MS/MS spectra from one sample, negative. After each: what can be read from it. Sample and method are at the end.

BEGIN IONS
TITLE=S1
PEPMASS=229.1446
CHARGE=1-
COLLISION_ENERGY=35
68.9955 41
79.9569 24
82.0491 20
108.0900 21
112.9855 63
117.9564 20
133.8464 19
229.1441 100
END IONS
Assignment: Tentative composition C12H21O4-. Some main peaks are unassigned, so the spectrum may be mixed. RT = 472 s

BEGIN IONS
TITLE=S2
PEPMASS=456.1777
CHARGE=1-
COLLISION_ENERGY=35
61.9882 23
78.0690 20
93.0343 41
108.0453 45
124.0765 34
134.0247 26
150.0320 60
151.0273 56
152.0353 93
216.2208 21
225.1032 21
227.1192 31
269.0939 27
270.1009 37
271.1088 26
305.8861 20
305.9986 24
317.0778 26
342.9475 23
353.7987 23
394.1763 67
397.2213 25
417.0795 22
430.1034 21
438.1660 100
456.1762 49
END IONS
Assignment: Mass differences fit H2O to 438.1660. Tentative composition C23H26N3O7-. A better scan would help confirm this. RT = 473 s

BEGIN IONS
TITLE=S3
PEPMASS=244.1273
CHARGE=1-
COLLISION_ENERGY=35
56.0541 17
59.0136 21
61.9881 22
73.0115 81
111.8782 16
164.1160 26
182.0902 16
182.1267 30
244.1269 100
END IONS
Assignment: The ion is C12H19O5-. The selected precursor is its M+1 isotope peak. RT = 473 s

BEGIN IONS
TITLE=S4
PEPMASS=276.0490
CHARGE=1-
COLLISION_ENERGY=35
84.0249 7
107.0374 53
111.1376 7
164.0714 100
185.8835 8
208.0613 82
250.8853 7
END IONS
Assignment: Tentatively 2-hydroxy-5-(propanoylamino)benzoic acid, CCC(=O)Nc1ccc(O)c(C(=O)O)c1 (C10H11NO4, [M-H+HCOONa]-). Class: Benzene and substituted derivatives. Another ion of the same compound would help confirm this. RT = 474 s

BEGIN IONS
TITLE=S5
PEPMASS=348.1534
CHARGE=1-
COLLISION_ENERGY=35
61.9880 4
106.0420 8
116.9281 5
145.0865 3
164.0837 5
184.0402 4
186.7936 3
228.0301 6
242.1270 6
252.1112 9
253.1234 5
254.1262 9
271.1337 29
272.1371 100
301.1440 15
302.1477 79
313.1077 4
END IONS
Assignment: Mass differences fit CH2O2 to 302.1477. The ion is C19H23O6-. The selected precursor is its M+1 isotope peak. RT = 477 s

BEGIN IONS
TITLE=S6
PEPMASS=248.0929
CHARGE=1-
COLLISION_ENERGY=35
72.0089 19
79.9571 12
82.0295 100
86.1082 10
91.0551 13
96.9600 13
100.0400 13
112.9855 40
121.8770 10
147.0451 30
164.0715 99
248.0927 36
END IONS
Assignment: Main product ions: 164.0715 C9H10NO2-, 147.0451 C9H7O2-, 100.0400 C4H6NO2-, 91.0551 C7H7-, 82.0295 C4H4NO-, 72.0089 C2H2NO2-. Tentative composition C13H14NO4-. RT = 479 s

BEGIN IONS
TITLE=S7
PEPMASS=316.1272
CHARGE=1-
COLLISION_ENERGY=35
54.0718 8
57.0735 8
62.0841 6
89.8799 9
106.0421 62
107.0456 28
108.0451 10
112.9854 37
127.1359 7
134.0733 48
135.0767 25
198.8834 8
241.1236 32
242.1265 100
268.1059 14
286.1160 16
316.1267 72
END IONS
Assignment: Mass differences fit CH2O to 286.1160, C2H2O3 to 242.1265. The ion is C18H19O5-. The selected precursor is its M+1 isotope peak. RT = 481 s

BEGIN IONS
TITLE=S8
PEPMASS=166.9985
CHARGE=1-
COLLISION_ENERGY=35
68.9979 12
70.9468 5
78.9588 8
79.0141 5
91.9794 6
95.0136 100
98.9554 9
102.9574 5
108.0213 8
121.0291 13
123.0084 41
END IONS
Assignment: Mass differences fit CO2 to 123.0084. Tentative composition C7H3O5-. This spectrum alone may not be enough to confirm it. RT = 488 s.
Structure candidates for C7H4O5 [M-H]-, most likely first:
  O=C(O)C1=CC(=O)C(=O)C(O)=C1 (9%)
  O=C(O)C1=CC(=O)C(O)=CC1=O (in silico) (3%)
  other (88%)

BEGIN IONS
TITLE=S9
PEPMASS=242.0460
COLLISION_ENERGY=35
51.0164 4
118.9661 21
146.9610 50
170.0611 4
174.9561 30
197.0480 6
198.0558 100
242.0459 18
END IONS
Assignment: Mass differences fit CO2 to 198.0558. Assigned ions: 198.0558 C12H8NO2-, 170.0611 C11H8NO-. The ion is C13H8NO4-. RT = 493 s

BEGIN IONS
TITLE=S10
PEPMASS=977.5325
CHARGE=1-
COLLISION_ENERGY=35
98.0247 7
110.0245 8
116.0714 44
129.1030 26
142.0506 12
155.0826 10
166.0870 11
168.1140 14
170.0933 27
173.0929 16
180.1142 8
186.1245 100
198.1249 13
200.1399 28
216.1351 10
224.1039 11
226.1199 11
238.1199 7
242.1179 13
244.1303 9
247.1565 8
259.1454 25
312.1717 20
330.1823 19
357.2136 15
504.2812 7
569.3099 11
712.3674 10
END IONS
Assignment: Unknown. RT = 493 s

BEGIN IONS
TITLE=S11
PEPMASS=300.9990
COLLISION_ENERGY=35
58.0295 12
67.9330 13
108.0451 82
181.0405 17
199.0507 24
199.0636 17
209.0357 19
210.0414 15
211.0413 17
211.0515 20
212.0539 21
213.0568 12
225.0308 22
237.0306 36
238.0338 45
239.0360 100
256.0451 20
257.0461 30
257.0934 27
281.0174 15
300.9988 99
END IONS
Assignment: Not annotated. The spectrum may be mixed. RT = 499 s

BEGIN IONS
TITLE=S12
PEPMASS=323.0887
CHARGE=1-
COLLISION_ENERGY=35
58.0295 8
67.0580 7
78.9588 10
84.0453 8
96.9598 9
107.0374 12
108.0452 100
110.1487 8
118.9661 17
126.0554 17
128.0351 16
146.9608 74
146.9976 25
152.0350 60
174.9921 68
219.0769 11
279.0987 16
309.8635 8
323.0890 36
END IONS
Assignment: Mass differences fit CO2 to 279.0987. RT = 500 s

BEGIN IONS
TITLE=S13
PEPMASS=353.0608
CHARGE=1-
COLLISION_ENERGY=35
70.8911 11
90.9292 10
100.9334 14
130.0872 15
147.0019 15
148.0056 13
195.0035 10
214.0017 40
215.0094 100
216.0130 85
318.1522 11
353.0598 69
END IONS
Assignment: The ion is C15H12F2N3O3S-. Class: Benzimidazoles. The selected precursor is its M+1 isotope peak. RT = 505 s

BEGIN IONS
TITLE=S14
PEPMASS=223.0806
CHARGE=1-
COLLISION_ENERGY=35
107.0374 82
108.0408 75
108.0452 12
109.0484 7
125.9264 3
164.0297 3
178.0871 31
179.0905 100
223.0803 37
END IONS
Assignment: Mass differences fit CO2 to 179.0905. The ion is C11H12NO4-. The selected precursor is its M+1 isotope peak. RT = 507 s

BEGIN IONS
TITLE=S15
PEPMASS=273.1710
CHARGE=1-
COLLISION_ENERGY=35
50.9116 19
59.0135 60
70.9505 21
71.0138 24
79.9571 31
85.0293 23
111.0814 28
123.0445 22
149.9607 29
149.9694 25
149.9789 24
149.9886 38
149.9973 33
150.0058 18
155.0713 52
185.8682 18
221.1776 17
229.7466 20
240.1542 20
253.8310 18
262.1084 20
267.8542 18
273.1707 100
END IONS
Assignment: Tentative composition C14H25O5-. RT = 510 s

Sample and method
Sample origin: Homo sapiens
Acquired on: Thermo Fusion Tribrid Orbitrap
Clinical group: ulcerative colitis
Treatment: after FMT-AID
Material: colon biopsy
This injection: factor: Post-FMT; sample source: Biopsy; chromatography: Reversed phase; ACQUITY UPLC CSH C18 (100 x 1 mm, 1.7 um)
Data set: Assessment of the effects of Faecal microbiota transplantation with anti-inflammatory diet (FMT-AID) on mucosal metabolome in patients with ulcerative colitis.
